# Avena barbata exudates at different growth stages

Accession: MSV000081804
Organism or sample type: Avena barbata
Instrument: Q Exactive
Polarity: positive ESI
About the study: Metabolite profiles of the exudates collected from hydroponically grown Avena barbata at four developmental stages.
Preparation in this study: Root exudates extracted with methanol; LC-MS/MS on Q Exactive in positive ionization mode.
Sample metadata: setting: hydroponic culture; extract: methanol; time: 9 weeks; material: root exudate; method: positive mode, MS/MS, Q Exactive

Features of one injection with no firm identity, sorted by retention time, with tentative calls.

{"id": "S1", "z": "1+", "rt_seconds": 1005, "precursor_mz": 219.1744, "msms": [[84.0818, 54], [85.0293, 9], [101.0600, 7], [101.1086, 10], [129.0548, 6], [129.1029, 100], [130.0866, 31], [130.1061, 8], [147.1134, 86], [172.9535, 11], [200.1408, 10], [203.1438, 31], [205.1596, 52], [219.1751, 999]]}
Unknown.

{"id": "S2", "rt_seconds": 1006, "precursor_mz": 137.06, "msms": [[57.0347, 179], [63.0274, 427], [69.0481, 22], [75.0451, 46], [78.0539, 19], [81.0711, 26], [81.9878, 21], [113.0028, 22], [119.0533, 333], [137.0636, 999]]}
Low-mass fragments fit 81.0711 C6H9+, 75.0451 C3H7O2+.

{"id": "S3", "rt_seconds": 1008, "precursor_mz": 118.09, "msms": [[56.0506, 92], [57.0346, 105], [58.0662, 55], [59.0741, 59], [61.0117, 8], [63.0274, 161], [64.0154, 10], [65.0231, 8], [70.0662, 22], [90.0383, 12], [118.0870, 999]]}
Unassigned.

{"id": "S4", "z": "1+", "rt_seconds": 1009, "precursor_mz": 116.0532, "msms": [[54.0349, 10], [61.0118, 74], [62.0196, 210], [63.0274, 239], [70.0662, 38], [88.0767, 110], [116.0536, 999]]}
Low-mass fragments fit 70.0662 C4H8N+. Commonly read as 70.0662 (proline immonium), though other structures fit.

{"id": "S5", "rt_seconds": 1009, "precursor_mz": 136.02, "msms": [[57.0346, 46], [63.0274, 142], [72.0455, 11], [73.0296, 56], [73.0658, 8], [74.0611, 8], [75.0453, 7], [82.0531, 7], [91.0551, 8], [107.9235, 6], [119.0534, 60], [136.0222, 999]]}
Low-mass fragments fit 73.0296 C3H5O2+, 57.0346 C3H5O+.

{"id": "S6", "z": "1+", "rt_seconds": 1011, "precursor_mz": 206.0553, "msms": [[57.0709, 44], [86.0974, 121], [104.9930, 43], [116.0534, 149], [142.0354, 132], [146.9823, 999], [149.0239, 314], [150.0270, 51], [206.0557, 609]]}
Not annotated.

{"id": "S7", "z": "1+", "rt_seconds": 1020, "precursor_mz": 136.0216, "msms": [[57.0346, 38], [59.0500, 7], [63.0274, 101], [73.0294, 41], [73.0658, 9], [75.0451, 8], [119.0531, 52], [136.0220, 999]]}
Low-mass fragments fit 75.0451 C3H7O2+, 73.0294 C3H5O2+, 59.0500 C3H7O+, 57.0346 C3H5O+.

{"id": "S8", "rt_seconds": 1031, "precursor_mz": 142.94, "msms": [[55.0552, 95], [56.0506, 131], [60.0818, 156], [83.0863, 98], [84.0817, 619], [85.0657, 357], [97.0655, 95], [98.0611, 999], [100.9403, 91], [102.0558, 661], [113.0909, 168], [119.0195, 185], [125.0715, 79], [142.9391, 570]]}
No confident match or formula.

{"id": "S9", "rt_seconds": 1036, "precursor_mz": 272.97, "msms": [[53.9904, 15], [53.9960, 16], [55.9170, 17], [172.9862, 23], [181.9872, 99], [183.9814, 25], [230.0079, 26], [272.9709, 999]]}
Reads as inorganic or metal-containing ion. (p = 0.80)

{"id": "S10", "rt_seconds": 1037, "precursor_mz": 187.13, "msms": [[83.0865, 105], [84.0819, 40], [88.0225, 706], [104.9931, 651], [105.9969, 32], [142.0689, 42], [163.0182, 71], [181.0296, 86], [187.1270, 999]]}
Unassigned.

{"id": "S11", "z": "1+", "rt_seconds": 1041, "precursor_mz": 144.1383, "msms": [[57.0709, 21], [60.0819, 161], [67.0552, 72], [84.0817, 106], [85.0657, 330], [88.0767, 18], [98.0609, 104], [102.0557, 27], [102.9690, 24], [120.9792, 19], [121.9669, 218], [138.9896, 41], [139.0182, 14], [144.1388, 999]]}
Low-mass fragments fit 88.0767 C4H10NO+, 85.0657 C5H9O+, 84.0817 C5H10N+, 60.0819 C3H10N+, 57.0709 C4H9+. Commonly read as 84.0817 (lysine or pipecolate immonium), though other structures fit.

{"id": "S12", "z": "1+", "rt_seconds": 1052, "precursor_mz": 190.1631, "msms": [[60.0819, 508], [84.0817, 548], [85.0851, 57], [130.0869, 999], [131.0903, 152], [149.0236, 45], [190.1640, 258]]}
The ion is C9H21N2O2+. Class: Carboxylic acids and derivatives. What was isolated is the M+1 isotope of that ion. (p = 0.98)

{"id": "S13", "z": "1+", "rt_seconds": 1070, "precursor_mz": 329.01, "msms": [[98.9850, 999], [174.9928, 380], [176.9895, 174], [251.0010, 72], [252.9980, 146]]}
No confident match or formula.

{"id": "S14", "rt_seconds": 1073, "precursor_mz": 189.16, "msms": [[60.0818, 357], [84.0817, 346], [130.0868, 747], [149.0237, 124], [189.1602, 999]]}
Low-mass fragments fit 130.0868 C6H12NO2+, 84.0817 C5H10N+, 60.0818 C3H10N+. Commonly read as 84.0817 (lysine or pipecolate immonium), though other structures fit.

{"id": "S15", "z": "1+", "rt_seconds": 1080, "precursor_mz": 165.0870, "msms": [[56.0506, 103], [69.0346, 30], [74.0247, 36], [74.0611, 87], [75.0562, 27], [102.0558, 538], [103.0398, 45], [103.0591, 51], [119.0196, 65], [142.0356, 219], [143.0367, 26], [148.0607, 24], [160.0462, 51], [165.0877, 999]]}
Low-mass fragments fit 103.0398 C4H7O3+, 102.0558 C4H8NO2+, 75.0562 C2H7N2O+, 74.0611 C3H8NO+, 74.0247 C2H4NO2+.

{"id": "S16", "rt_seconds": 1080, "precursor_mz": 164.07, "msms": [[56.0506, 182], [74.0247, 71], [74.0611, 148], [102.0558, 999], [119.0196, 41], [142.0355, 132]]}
Low-mass fragments fit 102.0558 C4H8NO2+, 74.0611 C3H8NO+, 74.0247 C2H4NO2+.

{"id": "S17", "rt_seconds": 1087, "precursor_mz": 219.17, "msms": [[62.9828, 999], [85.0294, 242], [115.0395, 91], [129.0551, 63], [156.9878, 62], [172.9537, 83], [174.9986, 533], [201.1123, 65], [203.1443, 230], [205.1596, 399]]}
Not annotated.

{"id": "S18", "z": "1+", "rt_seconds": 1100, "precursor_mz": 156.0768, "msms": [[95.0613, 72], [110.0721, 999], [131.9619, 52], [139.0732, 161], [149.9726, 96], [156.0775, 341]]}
Low-mass fragments fit 95.0613 C5H7N2+.

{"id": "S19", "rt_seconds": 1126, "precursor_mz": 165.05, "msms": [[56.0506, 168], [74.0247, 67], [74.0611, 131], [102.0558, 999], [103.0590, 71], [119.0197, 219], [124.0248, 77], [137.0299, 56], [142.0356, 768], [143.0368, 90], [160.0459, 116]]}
Reads as magnesium adduct ion (MgC6H9N2O2+). This scan alone may not settle the call. (p = 0.91)

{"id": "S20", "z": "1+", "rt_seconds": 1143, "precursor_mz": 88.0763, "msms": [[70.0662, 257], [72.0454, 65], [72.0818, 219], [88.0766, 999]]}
Low-mass fragments fit 72.0818 C4H10N+, 72.0454 C3H6NO+, 70.0662 C4H8N+. Commonly read as 70.0662 (proline immonium), though other structures fit.

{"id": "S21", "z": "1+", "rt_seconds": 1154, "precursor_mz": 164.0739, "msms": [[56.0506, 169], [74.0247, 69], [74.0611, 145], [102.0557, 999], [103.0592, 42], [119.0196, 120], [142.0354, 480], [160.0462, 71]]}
Low-mass fragments fit 102.0557 C4H8NO2+, 74.0611 C3H8NO+, 74.0247 C2H4NO2+.

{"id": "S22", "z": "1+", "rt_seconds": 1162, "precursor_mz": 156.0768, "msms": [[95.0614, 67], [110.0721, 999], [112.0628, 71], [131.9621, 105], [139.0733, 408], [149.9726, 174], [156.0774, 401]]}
Low-mass fragments fit 95.0614 C5H7N2+.

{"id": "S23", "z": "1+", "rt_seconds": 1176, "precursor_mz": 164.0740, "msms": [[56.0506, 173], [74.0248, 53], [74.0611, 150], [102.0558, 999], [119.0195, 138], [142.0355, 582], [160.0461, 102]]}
Low-mass fragments fit 102.0558 C4H8NO2+, 74.0611 C3H8NO+, 74.0248 C2H4NO2+.

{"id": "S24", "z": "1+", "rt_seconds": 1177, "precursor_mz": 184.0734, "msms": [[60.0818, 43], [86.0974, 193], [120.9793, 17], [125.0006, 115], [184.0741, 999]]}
Low-mass fragments fit 86.0974 C5H12N+, 60.0818 C3H10N+.

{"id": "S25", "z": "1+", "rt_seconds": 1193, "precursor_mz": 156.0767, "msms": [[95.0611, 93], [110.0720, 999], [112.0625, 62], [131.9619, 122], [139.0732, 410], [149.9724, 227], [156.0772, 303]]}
Low-mass fragments fit 95.0611 C5H7N2+.

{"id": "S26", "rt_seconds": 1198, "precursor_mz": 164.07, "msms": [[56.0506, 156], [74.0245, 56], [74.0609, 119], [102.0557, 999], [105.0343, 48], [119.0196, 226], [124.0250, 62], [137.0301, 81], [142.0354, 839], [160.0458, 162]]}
Low-mass fragments fit 102.0557 C4H8NO2+, 74.0609 C3H8NO+, 74.0245 C2H4NO2+.

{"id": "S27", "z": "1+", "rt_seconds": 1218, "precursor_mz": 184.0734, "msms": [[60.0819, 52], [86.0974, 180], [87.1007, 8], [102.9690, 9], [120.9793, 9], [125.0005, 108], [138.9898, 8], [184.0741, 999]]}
Low-mass fragments fit 86.0974 C5H12N+.

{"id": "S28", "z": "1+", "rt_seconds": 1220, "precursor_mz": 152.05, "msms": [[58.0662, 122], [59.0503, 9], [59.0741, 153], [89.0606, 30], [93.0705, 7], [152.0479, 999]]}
Low-mass fragments fit 89.0606 C4H9O2+, 58.0662 C3H8N+. Commonly read as 89.0606 (polyethylene glycol unit), though other structures fit.

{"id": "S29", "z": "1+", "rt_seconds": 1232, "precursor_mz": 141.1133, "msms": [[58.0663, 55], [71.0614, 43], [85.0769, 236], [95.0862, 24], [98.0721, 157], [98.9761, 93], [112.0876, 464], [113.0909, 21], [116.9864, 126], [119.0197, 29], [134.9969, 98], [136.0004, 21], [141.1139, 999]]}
Low-mass fragments fit 85.0769 C4H9N2+, 71.0614 C3H7N2+. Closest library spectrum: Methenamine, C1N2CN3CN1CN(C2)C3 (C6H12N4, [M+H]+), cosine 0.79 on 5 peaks; too weak to name it.
